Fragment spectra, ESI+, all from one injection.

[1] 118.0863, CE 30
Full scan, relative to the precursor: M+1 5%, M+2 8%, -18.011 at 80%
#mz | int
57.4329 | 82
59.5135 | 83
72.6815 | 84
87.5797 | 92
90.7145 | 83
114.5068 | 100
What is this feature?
Best ion formula, uncertain: C5H12NO2+. This scan alone may not settle the call. Some main peaks are unassigned, so the spectrum may be mixed. tR 4.7 min.

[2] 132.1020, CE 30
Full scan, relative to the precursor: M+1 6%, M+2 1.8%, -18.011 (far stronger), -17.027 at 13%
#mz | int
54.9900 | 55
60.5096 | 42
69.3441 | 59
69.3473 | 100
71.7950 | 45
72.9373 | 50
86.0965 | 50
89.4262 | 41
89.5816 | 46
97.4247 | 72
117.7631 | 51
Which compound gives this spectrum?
C6H14NO2+; most likely C6H13NO2 as [M+H]+. No structure assigned. Some main peaks are unassigned, so the spectrum may be mixed. tR 4.8 min.

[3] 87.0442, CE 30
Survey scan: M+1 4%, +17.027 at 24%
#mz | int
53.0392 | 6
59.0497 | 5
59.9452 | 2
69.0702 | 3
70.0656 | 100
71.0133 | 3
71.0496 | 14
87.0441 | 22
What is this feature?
Fragments with one fitting formula: 71.0496 C4H7O+, 59.0497 C3H7O+, 53.0392 C4H5+. tR 4.8 min.

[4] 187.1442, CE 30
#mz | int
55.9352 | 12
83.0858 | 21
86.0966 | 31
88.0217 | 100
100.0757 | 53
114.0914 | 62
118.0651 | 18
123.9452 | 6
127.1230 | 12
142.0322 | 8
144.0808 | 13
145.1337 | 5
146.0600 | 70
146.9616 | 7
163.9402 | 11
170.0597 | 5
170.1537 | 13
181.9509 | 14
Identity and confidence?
Composition C9H19N2O2+; not identified further. This scan alone may not settle the call. Some main peaks are unassigned, so the spectrum may be mixed. The spectrum may be mixed. tR 4.7 min.

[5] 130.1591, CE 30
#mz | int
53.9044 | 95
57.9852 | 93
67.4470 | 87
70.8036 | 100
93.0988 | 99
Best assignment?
Composition C8H20N+; not identified further. Some main peaks are unassigned, so the spectrum may be mixed. The spectrum may be mixed. tR 4.6 min.

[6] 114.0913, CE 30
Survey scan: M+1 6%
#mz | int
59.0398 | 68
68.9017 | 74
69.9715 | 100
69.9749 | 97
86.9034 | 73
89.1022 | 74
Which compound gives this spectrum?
Composition C6H12NO+; not identified further. Some main peaks are unassigned, so the spectrum may be mixed. tR 4.8 min.

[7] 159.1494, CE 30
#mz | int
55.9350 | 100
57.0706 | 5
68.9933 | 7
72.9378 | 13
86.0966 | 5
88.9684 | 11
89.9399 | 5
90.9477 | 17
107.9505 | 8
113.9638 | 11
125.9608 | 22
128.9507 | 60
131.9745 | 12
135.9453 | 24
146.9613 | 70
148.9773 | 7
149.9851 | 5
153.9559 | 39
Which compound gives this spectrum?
Best ion formula, uncertain: C8H19N2O+. May be an in-source fragment. Some main peaks are unassigned, so the spectrum may be mixed. The spectrum may be mixed. tR 4.8 min.

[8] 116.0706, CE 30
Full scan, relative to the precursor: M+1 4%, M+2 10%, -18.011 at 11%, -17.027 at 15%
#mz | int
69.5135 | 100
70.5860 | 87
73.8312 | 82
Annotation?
Best ion formula, uncertain: C5H10NO2+. This scan alone may not settle the call. Some main peaks are unassigned, so the spectrum may be mixed. tR 4.7 min.

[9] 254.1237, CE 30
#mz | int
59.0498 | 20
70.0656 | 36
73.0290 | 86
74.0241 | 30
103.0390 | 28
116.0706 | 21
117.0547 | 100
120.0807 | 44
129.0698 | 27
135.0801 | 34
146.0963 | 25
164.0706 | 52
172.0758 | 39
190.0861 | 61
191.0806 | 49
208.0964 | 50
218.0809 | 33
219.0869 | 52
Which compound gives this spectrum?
Neutral losses: H2O + NH3 to 219.0869. Fragments with one fitting formula: 117.0547 C5H9O3+, 116.0706 C5H10NO2+, 103.0390 C4H7O3+, 74.0241 C2H4NO2+, 73.0290 C3H5O2+, 70.0656 C4H8N+, 59.0498 C3H7O+. Often a marker: 70.0656 (proline immonium); isomers are possible. The spectrum may be mixed. tR 4.7 min.

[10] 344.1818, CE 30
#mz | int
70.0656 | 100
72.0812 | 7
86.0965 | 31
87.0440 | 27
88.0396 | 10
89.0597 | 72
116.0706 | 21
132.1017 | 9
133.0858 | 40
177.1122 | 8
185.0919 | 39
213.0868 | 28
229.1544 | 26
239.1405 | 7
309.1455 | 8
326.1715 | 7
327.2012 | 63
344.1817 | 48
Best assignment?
Tentatively Asp-Pro-Ile, CCC(C)C(NC(=O)C1CCCN1C(=O)C(N)CC(=O)O)C(=O)O or a related isomer (C15H25N3O6, [M+H]+). This scan alone may not settle the call. The spectrum may be mixed. tR 4.8 min.
Assigned peaks: 70.0656 C4H8N+; 72.0812 C4H10N+; 86.0965 C5H12N+; 87.0440 C4H7O2+; 88.0396 C3H6NO2+; 89.0597 C4H9O2+; 116.0706 C5H10NO2+; 132.1017 C6H14NO2+; 177.1122 C8H17O4+; 185.0919 C8H13N2O3+; 213.0868 C9H13N2O4+; 229.1544 C11H21N2O3+; 309.1455 C15H21N2O5+ (loss of H2O + NH3); 326.1715 C15H24N3O5+ (loss of H2O); 344.1817 precursor
Chance of each structure for C15H25N3O6 [M+H]+: Asp-Pro-Ile, CCC(C)C(NC(=O)C1CCCN1C(=O)C(N)CC(=O)O)C(=O)O (0.22); Asp-Pro-Leu, CC(C)CC(NC(=O)C1CCCN1C(=O)C(N)CC(=O)O)C(=O)O (0.14); not listed (0.64)

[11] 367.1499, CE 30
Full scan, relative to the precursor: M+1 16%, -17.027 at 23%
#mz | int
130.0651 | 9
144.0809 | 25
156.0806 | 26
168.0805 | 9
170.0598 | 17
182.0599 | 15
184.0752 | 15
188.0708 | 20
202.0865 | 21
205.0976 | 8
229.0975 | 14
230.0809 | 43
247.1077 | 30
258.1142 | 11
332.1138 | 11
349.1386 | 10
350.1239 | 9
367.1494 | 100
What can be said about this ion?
Formula candidates: C17H23N2O7+ (88% of fragment height). If right, neutral C17H22N2O7, [M+H]+. Assuming C17H23N2O7+: fragments: 350.1239 C17H20NO7+, 349.1386 C17H21N2O6+, 332.1138 C17H18NO6+, 247.1077 C13H15N2O3+, 230.0809 C13H12NO3+, 229.0975 C13H13N2O2+, 205.0976 C11H13N2O2+, 202.0865 C12H12NO2+, 188.0708 C11H10NO2+, 184.0752 C12H10NO+, 182.0599 C12H8NO+, 170.0598 C11H8NO+, 168.0805 C12H10N+, 156.0806 C11H10N+, 144.0809 C10H10N+, 130.0651 C9H8N+. Neutral losses: NH3 to 350.1239, H2O to 349.1386, H2O + NH3 to 332.1138, C6H10O5 to 205.0976. tR 4.8 min.

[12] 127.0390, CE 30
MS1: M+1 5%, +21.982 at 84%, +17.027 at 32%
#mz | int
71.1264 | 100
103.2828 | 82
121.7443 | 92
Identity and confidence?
Best ion formula, uncertain: C6H7O3+. This ion alone may not settle the call. Some main peaks are unassigned, so the spectrum may be mixed. tR 4.7 min.

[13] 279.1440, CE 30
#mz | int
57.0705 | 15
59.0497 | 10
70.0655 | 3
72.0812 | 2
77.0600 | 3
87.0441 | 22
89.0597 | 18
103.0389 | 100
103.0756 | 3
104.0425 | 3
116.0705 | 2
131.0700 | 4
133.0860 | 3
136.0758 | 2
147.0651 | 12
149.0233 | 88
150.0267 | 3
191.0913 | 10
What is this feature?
C12H23O7+; most likely C12H22O7 as [M+H]+. No structure assigned. The spectrum may be mixed. tR 4.8 min.
Assigned peaks: 57.0705 C4H9+; 59.0497 C3H7O+; 87.0441 C4H7O2+; 89.0597 C4H9O2+; 103.0389 C4H7O3+; 131.0700 C6H11O3+; 147.0651 C6H11O4+; 149.0233 C8H5O3+; 191.0913 C8H15O5+ (loss of C4H8O2)
Chance of each structure for C12H22O7 [M+H]+: 1,4,7,10,13,16-hexaoxacyclooctadecan-2-one, O=C1COCCOCCOCCOCCOCCO1 (0.44); C1=COCCOOCCOCCOCCOCCO1 (in silico) (0.03); not listed (0.53)

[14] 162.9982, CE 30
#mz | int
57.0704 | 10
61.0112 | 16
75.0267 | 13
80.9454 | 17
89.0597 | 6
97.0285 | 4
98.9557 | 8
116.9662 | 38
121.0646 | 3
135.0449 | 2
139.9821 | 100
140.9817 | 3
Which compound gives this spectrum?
Likely inorganic or metal-containing ion. The spectrum may be mixed. tR 4.8 min.

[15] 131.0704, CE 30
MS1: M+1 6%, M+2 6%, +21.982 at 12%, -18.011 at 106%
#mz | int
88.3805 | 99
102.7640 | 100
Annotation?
Best ion formula, uncertain: C6H11O3+. This scan alone may not settle the call. Some main peaks are unassigned, so the spectrum may be mixed. tR 4.8 min.

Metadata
MS platform: Thermo Scientific Q Exactive Plus
